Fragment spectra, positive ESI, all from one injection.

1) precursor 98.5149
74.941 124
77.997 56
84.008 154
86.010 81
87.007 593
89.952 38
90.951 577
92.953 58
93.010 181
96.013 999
No confident formula. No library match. Observed at 561 s.

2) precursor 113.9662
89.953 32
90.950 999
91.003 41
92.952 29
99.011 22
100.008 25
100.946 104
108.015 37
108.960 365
Reads as iron adduct ion (FeC2H4NO+). Estimated probability 0.96. Observed at 562 s.

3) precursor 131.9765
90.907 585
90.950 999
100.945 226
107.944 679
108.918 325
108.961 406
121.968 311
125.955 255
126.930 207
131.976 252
Likely inorganic or metal-containing ion. Estimated probability 0.80. Observed at 564 s.

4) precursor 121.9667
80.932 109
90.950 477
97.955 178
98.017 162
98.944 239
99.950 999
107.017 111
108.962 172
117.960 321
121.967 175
Likely inorganic or metal-containing ion. Estimated probability 0.80. Observed at 567 s.

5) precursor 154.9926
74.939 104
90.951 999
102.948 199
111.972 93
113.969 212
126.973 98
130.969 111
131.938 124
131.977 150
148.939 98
Likely inorganic or metal-containing ion. A better scan would help confirm this. Estimated probability 0.78. Observed at 570 s.

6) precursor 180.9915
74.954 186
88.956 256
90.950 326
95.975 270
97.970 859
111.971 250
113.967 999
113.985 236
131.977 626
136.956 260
Likely inorganic or metal-containing ion. Estimated probability 0.80. Observed at 571 s.

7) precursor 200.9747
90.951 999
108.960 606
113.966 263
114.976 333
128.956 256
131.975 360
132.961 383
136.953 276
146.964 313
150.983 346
Likely inorganic or metal-containing ion. A better scan would help confirm this. Estimated probability 0.77. Observed at 575 s.

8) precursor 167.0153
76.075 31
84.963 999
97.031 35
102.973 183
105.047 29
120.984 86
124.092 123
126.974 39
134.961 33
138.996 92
Likely inorganic or metal-containing ion. Estimated probability 0.80. Observed at 577 s.

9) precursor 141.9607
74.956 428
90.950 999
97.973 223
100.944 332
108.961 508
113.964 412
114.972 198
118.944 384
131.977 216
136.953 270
Likely inorganic or metal-containing ion. Estimated probability 0.80. Observed at 582 s.

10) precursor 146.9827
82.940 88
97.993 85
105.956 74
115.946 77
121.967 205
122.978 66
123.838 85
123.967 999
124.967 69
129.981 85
Likely inorganic or metal-containing ion. A better scan would help confirm this. Estimated probability 0.69. Observed at 582 s.

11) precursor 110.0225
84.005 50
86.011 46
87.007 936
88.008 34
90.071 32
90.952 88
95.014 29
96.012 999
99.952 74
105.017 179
No confident formula. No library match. Observed at 583 s.

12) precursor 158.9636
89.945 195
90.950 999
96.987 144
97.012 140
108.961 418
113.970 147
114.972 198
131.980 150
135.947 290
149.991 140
Likely inorganic or metal-containing ion. A better scan would help confirm this. Estimated probability 0.78. Observed at 585 s.

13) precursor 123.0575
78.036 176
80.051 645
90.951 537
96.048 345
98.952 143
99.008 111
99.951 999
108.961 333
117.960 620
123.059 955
Neutral losses: HNCO to 80.051, CH3NO to 78.036. No confident formula. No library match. Observed at 586 s.

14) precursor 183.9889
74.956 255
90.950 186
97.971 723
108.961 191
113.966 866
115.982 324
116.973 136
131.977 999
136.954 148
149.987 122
Likely inorganic or metal-containing ion. Estimated probability 0.80. Observed at 589 s.

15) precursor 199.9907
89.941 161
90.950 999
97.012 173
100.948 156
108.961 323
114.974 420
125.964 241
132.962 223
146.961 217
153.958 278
Likely inorganic or metal-containing ion. Estimated probability 0.80. Observed at 593 s.

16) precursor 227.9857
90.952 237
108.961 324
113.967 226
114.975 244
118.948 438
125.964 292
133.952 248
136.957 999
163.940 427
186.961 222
Likely inorganic or metal-containing ion. A better scan would help confirm this. Estimated probability 0.75. Observed at 595 s.

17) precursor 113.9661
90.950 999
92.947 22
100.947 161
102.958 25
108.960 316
Reads as iron adduct ion (FeC2H4NO+). Estimated probability 0.96. Observed at 599 s.

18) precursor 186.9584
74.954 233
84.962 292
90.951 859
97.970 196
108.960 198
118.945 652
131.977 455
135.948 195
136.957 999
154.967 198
Likely inorganic or metal-containing ion. Estimated probability 0.80. Observed at 602 s.

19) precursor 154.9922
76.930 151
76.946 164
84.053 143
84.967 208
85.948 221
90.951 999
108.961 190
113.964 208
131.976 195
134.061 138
Likely inorganic or metal-containing ion. Estimated probability 0.80. Observed at 605 s.

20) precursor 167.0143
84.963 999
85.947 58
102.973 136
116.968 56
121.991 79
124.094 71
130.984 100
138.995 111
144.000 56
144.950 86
Likely inorganic or metal-containing ion. Estimated probability 0.80. Observed at 614 s.

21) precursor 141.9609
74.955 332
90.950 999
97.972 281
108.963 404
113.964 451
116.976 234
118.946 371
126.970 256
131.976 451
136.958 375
Likely inorganic or metal-containing ion. Estimated probability 0.80. Observed at 616 s.

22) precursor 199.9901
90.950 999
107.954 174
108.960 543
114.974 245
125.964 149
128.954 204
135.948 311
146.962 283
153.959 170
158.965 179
Likely inorganic or metal-containing ion. Estimated probability 0.80. Observed at 627 s.

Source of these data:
Acquired on: maXis
Run type: pooled QC
Study: Molecular changes associated with cutaneous leishmaniasis
